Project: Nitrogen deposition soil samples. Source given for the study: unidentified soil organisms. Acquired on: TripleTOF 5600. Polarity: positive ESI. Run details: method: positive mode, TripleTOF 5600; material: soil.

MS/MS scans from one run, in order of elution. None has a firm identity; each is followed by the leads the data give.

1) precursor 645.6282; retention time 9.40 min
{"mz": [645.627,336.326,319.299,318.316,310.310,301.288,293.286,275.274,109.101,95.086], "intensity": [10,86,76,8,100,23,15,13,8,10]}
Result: [M+H]+ of C42H80N2O2; a weak lead is N-[6-[[(Z)-octadec-9-enoyl]amino]hexyl]octadec-9-enamide, CCCCCCCCC=CCCCCCCCC(=O)NCCCCCCNC(=O)CCCCCCCC=CCCCCCCCC or something close to it. This scan alone may not settle the call.
Possible structures for C42H80N2O2 [M+H]+ (probability): N-[6-[[(Z)-octadec-9-enoyl]amino]hexyl]octadec-9-enamide, CCCCCCCCC=CCCCCCCCC(=O)NCCCCCCNC(=O)CCCCCCCC=CCCCCCCCC, p=0.65 | something else, p=0.35
Peak assignments: 95.086: C7H11+ | 109.101: C8H13+ | 275.274: C20H35+ | 293.286: C20H37O+ | 310.310: C20H40NO+ | 318.316: C22H40N+ | 319.299: C22H39O+ | 336.326: C22H42NO+ | 645.627: precursor

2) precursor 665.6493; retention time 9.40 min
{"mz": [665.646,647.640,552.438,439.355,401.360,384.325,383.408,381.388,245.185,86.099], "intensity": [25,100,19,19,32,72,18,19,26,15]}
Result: Tentative composition C42H85N2O3+. This scan alone may not settle the call.

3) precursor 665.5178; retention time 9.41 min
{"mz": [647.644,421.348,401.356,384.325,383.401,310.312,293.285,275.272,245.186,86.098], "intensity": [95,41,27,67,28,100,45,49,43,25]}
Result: Tentative composition C37H69N4O6+. This scan alone may not settle the call.
Peak assignments: 86.098: C5H12N+ | 245.186: C12H25N2O3+ | 293.285: C20H37O+ | 310.312: C20H40NO+ | 383.401: C24H51N2O+ | 401.356: C26H45N2O+

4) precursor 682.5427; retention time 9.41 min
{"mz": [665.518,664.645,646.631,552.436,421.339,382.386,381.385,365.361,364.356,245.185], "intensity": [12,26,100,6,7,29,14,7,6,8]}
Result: Mass differences fit NH3 to 665.518.

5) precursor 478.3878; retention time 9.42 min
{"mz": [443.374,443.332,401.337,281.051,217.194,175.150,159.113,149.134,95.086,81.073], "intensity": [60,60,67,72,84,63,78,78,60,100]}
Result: Tentative composition C29H52NO4+. This scan alone may not settle the call.

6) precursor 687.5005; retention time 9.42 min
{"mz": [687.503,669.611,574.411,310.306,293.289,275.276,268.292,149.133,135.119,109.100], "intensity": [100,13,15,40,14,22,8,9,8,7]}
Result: Tentative composition C37H68N4NaO6+. Another ion of the same compound would help confirm this.

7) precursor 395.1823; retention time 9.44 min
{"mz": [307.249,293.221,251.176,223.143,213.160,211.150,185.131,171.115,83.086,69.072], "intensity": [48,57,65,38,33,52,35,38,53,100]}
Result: Low-mass fragments fit 83.086 C6H11+.

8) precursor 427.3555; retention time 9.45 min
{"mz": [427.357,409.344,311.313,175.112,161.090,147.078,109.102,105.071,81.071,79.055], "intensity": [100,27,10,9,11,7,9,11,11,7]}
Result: Tentative composition C29H47O2+.

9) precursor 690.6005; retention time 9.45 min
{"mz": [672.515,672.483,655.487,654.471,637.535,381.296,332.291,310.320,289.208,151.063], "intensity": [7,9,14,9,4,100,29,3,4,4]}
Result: Tentative composition C41H81NNaO5+. Another ion of the same compound would help confirm this.
Peak assignments: 332.291: C20H39NNaO+ | 381.296: C21H42NaO4+

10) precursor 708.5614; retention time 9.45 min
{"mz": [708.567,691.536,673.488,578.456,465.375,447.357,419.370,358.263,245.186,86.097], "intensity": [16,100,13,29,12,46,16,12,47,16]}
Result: Mass differences fit NH3 to 691.536. Low-mass fragments fit 86.097 C5H12N+.

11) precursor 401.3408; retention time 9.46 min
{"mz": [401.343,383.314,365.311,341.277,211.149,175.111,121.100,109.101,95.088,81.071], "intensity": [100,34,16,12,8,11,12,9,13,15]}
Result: Ion formula C27H45O2+; adduct and structure open.

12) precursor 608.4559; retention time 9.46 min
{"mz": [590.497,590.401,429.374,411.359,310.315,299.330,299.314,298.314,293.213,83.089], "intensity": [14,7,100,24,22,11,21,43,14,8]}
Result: Tentative composition C35H62NO7+. This scan alone may not settle the call.

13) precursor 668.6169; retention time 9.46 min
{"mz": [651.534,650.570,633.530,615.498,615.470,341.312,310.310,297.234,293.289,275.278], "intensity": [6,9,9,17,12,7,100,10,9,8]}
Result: Tentative composition C41H82NO5+.
Peak assignments: 310.310: C20H40NO+

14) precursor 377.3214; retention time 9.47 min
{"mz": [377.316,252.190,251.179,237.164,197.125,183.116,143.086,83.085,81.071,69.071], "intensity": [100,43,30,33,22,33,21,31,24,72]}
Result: Candidate ion formulas, none certain: C28H41+, score 0.65. Under C28H41+: fragments: 251.179 C19H23+, 237.164 C18H21+, 183.116 C14H15+, 143.086 C11H11+, 83.085 C6H11+, 81.071 C6H9+, 69.071 C5H9+.

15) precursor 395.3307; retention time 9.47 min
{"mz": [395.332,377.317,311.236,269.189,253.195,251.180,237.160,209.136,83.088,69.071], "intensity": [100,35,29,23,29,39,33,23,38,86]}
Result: C28H43O+; most likely C28H42O as [M+H]+. No structure assigned. Likely class: Steroids and steroid derivatives.
Possible structures (probability): CC(C)C(C)C=CC(C)C1CC=C2C3=C(CCC21C)C1(C)CCC(O)CC1=CC3 as [M+H]+, p=0.34 | Cerevisterol, CC(C)C(C)C=CC(C)C1CCC2C3=CC(O)C4(O)CC(O)CCC4(C)C3CCC21C as [M+H-2H2O]+, p=0.14 | something else, p=0.52
Peak assignments: 69.071: C5H9+ | 251.180: C19H23+ | 253.195: C19H25+ | 269.189: C19H25O+ | 311.236: C22H31O+ | 377.317: C28H41+ | 395.332: precursor

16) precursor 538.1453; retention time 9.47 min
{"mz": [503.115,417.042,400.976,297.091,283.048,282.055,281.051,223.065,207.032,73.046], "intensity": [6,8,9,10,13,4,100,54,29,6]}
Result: Reads as siloxane background ion.

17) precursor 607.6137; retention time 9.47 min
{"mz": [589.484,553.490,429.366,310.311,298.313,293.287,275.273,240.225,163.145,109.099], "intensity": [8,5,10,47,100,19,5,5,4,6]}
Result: Candidate ion formulas, none certain: C39H79N2O2+, score 0.30.

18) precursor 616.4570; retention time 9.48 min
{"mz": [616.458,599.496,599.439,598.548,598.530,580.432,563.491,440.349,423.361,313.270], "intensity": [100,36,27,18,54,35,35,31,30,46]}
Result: Mass differences fit 2 H2O to 580.432.

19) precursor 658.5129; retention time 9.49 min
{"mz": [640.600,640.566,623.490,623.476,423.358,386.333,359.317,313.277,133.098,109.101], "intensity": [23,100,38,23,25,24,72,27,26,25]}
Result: Mass differences fit H2O + NH3 to 623.476.

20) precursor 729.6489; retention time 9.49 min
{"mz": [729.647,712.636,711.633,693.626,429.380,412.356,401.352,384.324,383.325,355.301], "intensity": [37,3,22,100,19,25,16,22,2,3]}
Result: C46H85N2O4+; most likely C46H84N2O4 as [M+H]+. No structure assigned.
Peak assignments: 401.352: C26H45N2O+ | 412.356: C28H46NO+ | 693.626: C46H81N2O2+ | 729.647: precursor

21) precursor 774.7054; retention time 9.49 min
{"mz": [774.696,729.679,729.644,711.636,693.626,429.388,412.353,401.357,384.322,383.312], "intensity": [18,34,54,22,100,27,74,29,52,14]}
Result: Mass differences fit C2H7N to 729.644.

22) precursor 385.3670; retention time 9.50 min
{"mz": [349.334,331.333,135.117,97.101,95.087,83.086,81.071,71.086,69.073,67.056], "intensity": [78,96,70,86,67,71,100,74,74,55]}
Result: C24H49O3+; most likely C24H48O3 as [M+H]+. No structure assigned. Likely class: Fatty Acyls. This scan alone may not settle the call.
Peak assignments: 71.086: C5H11+ | 81.071: C6H9+ | 83.086: C6H11+ | 95.087: C7H11+ | 97.101: C7H13+ | 135.117: C10H15+

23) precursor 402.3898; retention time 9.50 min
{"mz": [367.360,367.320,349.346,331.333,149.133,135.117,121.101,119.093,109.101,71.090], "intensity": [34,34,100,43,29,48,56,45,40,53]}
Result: Low-mass fragments fit 149.133 C11H17+.

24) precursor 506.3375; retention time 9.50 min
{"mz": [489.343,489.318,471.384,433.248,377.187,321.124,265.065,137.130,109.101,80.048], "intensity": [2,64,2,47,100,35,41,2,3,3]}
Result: [M+NH4]+ of C29H45O4P; best candidate, uncertain: bis(2,4-ditert-butylphenyl) methyl phosphate, COP(=O)(Oc1ccc(C(C)(C)C)cc1C(C)(C)C)Oc1ccc(C(C)(C)C)cc1C(C)(C)C.
Possible structures for C29H45O4P [M+NH4]+ (probability): bis(2,4-ditert-butylphenyl) methyl phosphate, COP(=O)(Oc1ccc(C(C)(C)C)cc1C(C)(C)C)Oc1ccc(C(C)(C)C)cc1C(C)(C)C, p=0.64 | something else, p=0.36
Peak assignments: 321.124: C17H22O4P+ | 377.187: C21H30O4P+ | 433.248: C25H38O4P+ | 489.318: C29H46O4P+

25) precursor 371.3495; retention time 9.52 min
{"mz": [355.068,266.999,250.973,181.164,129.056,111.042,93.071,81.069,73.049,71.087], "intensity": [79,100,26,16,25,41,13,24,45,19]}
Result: Low-mass fragments fit 93.071 C7H9+, 71.087 C5H11+.

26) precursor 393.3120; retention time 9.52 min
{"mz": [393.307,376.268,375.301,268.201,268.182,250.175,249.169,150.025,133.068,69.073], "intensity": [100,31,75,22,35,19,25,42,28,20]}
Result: Candidate ion formulas, none certain: C21H46O4P+, score 0.26. Mass differences fit H2O to 375.301.

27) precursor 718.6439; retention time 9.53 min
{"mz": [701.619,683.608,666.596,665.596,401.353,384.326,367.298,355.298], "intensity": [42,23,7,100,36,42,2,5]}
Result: C44H84N3O4+; most likely C44H80N2O4 as [M+NH4]+. No structure assigned.
Possible structures for C44H80N2O4 [M+NH4]+ (probability): CCCCCCC(O)CCCCCCCCCCC(=O)NCc1cccc(CNC(=O)CCCCCCCCCCC(O)CCCCCC)c1, p=0.30 | CCCCCCC(O)CCCCCCCCCCC(=O)NCc1ccc(CNC(=O)CCCCCCCCCCC(O)CCCCCC)cc1, p=0.08 | something else, p=0.62
Peak assignments: 401.353: C26H45N2O+ | 665.596: C44H77N2O2+ | 683.608: C44H79N2O3+ | 701.619: C44H81N2O4+

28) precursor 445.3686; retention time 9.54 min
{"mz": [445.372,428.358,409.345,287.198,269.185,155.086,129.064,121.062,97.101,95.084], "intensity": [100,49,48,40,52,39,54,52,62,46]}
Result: Tentative composition C29H49O3+.

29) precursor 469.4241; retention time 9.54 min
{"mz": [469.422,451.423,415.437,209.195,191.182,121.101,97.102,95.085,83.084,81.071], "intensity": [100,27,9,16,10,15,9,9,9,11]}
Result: Tentative composition C29H57O4+.

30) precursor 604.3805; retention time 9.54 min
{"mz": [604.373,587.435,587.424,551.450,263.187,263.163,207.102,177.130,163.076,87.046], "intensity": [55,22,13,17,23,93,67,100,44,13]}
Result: Not annotated.

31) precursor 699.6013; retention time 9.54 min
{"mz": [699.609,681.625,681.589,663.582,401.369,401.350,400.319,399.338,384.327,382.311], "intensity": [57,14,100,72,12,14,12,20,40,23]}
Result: Mass differences fit H2O to 681.589, 2 H2O to 663.582.

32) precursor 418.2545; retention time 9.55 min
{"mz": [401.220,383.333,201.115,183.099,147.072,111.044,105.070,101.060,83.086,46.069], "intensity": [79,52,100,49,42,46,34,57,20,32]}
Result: Low-mass fragments fit 105.070 C8H9+, 83.086 C6H11+.

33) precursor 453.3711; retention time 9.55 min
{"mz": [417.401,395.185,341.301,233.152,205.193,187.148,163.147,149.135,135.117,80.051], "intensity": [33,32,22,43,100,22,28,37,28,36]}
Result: Low-mass fragments fit 135.117 C10H15+.

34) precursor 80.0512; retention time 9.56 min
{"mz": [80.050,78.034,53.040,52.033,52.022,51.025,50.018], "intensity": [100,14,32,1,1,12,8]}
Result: Ion formula C5H6N+; adduct and structure open.
